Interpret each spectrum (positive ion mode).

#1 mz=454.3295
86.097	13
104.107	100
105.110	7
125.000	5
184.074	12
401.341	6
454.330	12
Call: Likely the lipid LPC O-14:0 (C22H48NO6P, [M+H]+). RT 294 s.
Assigned peaks: 454.330 = C22H49NO6P+ precursor | 184.074 = C5H15NO4P+ | 125.000 = C2H6O4P+ | 104.107 = C5H14NO+ | 86.097 = C5H12N+

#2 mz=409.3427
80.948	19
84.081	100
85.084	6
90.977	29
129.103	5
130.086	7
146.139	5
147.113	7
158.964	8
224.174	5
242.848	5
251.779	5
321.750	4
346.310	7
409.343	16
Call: Likely the lipid FA 18:2 amide of lysine (C24H44N2O3, [M+H]+). RT 296 s.
Assigned peaks: 409.343 = C24H45N2O3+ precursor | 147.113 = C6H15N2O2+ | 130.086 = C6H12NO2+ | 129.103 = C6H13N2O+ | 84.081 = C5H10N+

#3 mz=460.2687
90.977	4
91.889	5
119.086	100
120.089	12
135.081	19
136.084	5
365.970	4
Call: Ion formula probably C26H38NO6+. A better scan would help confirm this. RT 297 s.
Assigned peaks: 135.081 = C9H11O+ | 119.086 = C9H11+

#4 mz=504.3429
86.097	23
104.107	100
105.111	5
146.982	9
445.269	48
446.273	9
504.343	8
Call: A weak lead: LPC O-16:0, C24H52NO6P, [M+Na]+. RT 325 s.
Assigned peaks: 504.343 = C24H52NNaO6P+ precursor | 445.269 = C21H43NaO6P+ loss of C3H9N | 146.982 = C2H5NaO4P+ | 104.107 = C5H14NO+ | 86.097 = C5H12N+

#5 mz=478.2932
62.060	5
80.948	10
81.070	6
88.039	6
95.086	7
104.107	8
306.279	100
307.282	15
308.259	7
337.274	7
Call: [M+H]+ of C23H44NO7P; a weak lead is GP-NAE 18:2, CCCCCC=CCC=CCCCCCCCC(=O)NCCOP(=O)(O)OCC(O)CO or something close to it. Likely class: Glycerophospholipids. RT 303 s.
Chance of each structure for C23H44NO7P [M+H]+: 0.61 GP-NAE 18:2, CCCCCC=CCC=CCCCCCCCC(=O)NCCOP(=O)(O)OCC(O)CO | 0.39 other
Assigned peaks: 337.274 = C21H37O3+ loss of C2H8NO4P | 308.259 = C19H34NO2+ loss of C4H11O5P | 306.279 = C20H36NO+ loss of C3H9O6P | 104.107 = C5H14NO+ | 95.086 = C7H11+ | 88.039 = C3H6NO2+ | 81.070 = C6H9+ | 62.060 = C2H8NO+

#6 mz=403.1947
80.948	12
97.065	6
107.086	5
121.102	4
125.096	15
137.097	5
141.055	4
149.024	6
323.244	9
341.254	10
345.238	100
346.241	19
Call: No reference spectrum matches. Formula: undetermined. Fragments with one fitting formula: 137.097 C9H13O+, 125.096 C8H13O+, 107.086 C8H11+, 97.065 C6H9O+. RT 357 s.

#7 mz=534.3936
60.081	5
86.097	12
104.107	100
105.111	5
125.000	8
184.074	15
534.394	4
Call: Likely the lipid LPC O-20:2 (C28H56NO6P, [M+H]+). RT 340 s.
Assigned peaks: 534.394 = C28H57NO6P+ precursor | 184.074 = C5H15NO4P+ | 125.000 = C2H6O4P+ | 104.107 = C5H14NO+ | 86.097 = C5H12N+ | 60.081 = C3H10N+

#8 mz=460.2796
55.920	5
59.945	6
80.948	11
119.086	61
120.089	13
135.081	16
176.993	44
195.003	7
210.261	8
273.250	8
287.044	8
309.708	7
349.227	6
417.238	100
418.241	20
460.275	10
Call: C21H44NNaO6P+; most likely C21H44NO6P as [M+Na]+. No structure assigned. RT 321 s.
Assigned peaks: 417.238 = C19H39NaO6P+ loss of C2H5N | 195.003 = C3H9NaO6P+ | 176.993 = C3H7NaO5P+ | 135.081 = C9H11O+ | 119.086 = C9H11+

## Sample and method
Species: Homo sapiens
Acquired on: Q Exactive
Preparation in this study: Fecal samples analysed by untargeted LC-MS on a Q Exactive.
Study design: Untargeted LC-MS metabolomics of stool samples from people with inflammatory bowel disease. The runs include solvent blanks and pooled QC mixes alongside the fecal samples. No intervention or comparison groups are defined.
Material: feces
Clinical group: inflammatory bowel disease
Study: IBD Stool Samples Metabolomics
Accession: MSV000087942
